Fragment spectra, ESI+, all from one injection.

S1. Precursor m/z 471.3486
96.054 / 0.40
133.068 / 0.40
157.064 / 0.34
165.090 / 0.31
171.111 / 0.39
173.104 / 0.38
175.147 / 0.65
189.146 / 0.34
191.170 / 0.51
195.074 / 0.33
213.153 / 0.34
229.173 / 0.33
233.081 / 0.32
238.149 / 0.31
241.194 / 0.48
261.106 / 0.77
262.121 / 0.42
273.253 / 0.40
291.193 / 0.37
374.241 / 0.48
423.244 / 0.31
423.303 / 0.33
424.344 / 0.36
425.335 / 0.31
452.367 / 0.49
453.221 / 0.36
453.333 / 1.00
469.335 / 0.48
Best ion formula, uncertain: C30H47O4+. A better scan would help confirm this. RT = 462 s

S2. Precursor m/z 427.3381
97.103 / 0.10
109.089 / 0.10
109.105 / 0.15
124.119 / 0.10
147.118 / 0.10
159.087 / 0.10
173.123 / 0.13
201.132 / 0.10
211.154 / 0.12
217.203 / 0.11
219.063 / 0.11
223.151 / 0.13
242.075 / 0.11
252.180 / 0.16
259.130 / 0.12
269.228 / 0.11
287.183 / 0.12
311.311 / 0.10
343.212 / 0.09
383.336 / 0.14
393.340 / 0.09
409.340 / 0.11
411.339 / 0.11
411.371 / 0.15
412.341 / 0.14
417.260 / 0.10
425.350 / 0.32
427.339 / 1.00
Small ions: 97.103 C7H13+. No formula scored well. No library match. RT = 463 s

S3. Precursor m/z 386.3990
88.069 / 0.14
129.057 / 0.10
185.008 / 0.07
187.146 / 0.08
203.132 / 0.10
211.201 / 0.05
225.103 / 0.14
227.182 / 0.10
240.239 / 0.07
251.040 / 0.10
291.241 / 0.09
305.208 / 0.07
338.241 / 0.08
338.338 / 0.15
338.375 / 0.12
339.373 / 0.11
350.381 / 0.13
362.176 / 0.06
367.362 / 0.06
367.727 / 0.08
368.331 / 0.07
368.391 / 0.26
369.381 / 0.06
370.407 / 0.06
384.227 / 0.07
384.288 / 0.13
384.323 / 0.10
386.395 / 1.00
Precursor loses H2O to 368.391, 2 H2O to 350.381. No formula scored well. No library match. RT = 464 s

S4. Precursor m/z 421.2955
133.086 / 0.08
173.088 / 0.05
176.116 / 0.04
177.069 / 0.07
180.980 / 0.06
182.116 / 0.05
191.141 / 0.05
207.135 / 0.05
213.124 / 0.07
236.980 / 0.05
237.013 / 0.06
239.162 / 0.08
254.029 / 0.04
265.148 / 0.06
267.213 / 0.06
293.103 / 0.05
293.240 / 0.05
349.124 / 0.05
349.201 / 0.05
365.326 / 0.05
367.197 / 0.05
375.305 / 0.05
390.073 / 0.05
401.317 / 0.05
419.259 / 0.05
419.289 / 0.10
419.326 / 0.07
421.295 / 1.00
Best ion formula, uncertain: C23H42NaO5+. This ion alone may not settle the call. RT = 464 s

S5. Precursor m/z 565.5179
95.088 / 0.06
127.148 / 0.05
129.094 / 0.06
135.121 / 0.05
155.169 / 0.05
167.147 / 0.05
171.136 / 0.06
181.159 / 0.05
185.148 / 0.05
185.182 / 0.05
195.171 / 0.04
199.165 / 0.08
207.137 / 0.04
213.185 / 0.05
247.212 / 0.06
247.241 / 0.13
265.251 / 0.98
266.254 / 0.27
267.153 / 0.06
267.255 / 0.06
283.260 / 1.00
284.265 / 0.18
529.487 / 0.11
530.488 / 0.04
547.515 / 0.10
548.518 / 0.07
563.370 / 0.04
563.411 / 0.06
The ion is C36H69O4+. A better scan would help confirm this. Estimated probability 0.97. RT = 465 s.
Assigned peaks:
283.260: C18H35O2+
265.251: C18H33O+
247.241: C18H31+
213.185: C13H25O2+
207.137: C13H19O2+
181.159: C12H21O+
127.148: C9H19+

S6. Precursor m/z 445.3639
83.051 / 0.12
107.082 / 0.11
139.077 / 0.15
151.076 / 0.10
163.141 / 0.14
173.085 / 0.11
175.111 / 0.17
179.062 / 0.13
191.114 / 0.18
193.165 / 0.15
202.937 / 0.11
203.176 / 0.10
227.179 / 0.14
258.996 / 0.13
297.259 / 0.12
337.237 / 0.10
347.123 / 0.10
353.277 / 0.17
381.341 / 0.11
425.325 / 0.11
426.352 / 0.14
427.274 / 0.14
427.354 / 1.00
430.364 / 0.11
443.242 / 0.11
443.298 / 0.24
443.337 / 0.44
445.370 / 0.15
Best ion formula, uncertain: C29H49O3+. A better scan would help confirm this. Much of the strong signal is not assigned to this ion. RT = 465 s

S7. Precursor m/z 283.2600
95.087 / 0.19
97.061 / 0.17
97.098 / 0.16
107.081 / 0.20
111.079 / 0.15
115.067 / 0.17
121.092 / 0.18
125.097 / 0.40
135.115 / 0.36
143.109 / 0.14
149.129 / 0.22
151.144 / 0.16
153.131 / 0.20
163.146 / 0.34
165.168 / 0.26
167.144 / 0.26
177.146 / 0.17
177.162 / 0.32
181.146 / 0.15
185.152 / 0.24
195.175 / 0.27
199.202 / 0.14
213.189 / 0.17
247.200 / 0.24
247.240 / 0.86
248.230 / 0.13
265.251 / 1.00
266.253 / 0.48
The ion is C18H35O2+. A better scan would help confirm this. Much of the strong signal is not assigned to this ion. RT = 468 s

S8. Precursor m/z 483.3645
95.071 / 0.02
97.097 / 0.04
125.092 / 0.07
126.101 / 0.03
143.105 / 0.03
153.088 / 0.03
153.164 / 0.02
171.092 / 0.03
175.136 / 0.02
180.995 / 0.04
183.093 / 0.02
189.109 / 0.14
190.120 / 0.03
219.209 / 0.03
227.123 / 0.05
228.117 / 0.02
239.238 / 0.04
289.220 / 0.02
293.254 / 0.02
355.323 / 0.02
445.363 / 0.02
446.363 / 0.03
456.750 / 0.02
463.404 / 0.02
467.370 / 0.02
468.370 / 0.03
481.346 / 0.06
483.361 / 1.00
Small ions: 153.164 C11H21+. No formula scored well. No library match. RT = 468 s

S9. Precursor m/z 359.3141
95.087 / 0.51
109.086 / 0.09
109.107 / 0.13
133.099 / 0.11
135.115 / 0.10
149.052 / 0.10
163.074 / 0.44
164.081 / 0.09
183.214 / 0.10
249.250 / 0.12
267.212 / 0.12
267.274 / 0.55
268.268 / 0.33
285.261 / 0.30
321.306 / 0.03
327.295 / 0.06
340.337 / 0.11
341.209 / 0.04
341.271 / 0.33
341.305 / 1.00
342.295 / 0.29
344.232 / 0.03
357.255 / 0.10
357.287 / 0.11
Probably MG 18:0, C21H42O4, as [M+H]+. Much of the strong signal is not assigned to this ion. RT = 469 s

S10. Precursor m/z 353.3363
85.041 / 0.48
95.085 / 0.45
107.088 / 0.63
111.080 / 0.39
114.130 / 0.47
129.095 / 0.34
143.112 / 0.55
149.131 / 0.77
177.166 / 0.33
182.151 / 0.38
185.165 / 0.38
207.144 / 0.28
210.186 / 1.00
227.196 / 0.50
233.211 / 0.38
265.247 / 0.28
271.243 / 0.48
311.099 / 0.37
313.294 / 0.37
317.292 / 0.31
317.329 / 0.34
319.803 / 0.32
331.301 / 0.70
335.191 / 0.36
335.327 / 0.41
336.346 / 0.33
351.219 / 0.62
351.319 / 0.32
Precursor loses H2O to 335.327. Small ions: 85.041 C3H5N2O+. No formula scored well. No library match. RT = 471 s

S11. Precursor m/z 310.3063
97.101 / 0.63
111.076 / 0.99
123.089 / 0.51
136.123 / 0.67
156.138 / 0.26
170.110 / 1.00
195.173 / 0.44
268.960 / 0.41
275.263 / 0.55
Best ion formula, uncertain: C20H40NO+. A better scan would help confirm this. RT = 472 s

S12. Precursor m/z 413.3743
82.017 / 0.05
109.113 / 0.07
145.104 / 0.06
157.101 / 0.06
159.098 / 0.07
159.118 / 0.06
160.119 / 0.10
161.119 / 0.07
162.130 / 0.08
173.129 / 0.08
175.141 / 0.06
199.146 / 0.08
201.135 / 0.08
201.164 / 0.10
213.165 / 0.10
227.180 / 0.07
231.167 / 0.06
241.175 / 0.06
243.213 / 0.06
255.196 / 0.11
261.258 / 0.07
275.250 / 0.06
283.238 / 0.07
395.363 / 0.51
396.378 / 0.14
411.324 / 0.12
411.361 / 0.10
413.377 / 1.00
The ion is C29H49O+. A better scan would help confirm this. RT = 473 s

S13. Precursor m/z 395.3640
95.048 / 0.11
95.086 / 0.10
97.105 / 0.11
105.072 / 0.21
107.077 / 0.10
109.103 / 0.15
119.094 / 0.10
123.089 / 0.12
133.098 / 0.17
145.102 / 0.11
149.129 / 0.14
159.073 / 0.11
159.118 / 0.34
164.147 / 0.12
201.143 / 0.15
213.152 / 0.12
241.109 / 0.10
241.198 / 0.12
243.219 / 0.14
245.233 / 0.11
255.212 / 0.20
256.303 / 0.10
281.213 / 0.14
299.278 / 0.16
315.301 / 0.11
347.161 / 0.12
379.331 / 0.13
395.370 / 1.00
Best ion formula, uncertain: C29H47+. A better scan would help confirm this. Much of the strong signal is not assigned to this ion. RT = 474 s

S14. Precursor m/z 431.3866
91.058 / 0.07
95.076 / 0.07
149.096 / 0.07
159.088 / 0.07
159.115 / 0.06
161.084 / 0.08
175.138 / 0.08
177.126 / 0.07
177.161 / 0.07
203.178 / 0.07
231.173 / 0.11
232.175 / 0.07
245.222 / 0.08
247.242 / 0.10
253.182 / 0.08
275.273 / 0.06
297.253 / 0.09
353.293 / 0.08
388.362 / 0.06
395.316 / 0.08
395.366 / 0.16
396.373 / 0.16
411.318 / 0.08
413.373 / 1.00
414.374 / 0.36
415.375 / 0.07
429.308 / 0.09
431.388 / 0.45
Best ion formula, uncertain: C29H51O2+. RT = 474 s

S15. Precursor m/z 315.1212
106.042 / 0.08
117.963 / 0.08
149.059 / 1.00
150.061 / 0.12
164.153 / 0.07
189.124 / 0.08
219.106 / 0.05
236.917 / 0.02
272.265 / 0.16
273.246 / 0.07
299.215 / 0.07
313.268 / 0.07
Likely Diethylene glycol dibenzoate, O=C(OCCOCCOC(=O)c1ccccc1)c1ccccc1 (C18H18O5, [M+H]+). A better scan would help confirm this. Estimated probability 0.87. RT = 475 s.
Assigned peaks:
149.059: C9H9O2+ (piece *CCOC(=O)c1ccccc1)
Structure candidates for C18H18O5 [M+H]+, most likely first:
0.87 Diethylene glycol dibenzoate, O=C(OCCOCCOC(=O)c1ccccc1)c1ccccc1
0.13 not listed

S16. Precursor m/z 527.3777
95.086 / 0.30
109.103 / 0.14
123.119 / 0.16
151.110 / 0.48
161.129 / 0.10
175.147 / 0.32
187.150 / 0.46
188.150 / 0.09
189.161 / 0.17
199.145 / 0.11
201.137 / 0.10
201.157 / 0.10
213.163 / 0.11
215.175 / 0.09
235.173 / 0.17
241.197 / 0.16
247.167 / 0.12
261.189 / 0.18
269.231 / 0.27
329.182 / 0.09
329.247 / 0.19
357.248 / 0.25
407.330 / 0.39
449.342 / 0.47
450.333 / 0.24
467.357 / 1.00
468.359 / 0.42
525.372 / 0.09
The ion is C33H51O5+. A better scan would help confirm this. Estimated probability 0.91. RT = 477 s.
Assigned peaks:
467.357: C31H47O3+
449.342: C31H45O2+
407.330: C29H43O+
329.247: C22H33O2+
247.167: C16H23O2+
241.197: C18H25+
213.163: C16H21+
187.150: C14H19+
175.147: C13H19+
151.110: C10H15O+
123.119: C9H15+
109.103: C8H13+
95.086: C7H11+

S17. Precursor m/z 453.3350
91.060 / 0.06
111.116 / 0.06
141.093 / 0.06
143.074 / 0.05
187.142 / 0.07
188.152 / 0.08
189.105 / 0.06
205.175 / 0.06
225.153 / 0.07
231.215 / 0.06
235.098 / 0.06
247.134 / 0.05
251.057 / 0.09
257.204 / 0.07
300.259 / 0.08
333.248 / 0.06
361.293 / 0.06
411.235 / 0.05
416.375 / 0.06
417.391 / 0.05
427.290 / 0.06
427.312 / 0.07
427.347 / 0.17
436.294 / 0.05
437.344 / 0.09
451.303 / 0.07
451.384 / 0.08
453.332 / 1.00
Best ion formula, uncertain: C30H45O3+. A better scan would help confirm this. RT = 480 s

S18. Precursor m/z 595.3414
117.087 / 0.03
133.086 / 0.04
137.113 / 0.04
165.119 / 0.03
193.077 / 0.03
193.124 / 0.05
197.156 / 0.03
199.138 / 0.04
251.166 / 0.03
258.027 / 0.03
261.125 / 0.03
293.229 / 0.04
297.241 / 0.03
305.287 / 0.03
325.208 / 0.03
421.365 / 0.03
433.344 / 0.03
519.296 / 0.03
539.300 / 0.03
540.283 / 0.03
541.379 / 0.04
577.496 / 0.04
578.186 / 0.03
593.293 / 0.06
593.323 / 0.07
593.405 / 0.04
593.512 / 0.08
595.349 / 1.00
Best ion formula, uncertain: C30H52NaO10+. This ion alone may not settle the call. RT = 481 s

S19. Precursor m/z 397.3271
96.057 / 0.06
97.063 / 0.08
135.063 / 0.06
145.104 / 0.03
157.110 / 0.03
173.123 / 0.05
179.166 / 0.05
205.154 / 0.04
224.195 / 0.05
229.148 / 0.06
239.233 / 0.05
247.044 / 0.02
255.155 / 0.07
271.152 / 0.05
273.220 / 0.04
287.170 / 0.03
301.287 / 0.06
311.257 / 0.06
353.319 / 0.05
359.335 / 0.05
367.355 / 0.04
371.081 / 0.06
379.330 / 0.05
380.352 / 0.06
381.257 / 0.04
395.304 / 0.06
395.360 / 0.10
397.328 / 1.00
Best ion formula, uncertain: C24H45O4+. A better scan would help confirm this. RT = 482 s

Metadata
Sample origin: Homo sapiens
MS platform: maXis
Study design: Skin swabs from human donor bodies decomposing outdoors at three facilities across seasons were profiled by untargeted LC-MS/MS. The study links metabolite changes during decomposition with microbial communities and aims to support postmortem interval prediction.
Sample metadata: treatment: decomposition of donor body outdoors; extract: 80% methanol; clinical group: deceased; material: skin swab; method: reverse phase C18, positive ESI, maXis II
Title: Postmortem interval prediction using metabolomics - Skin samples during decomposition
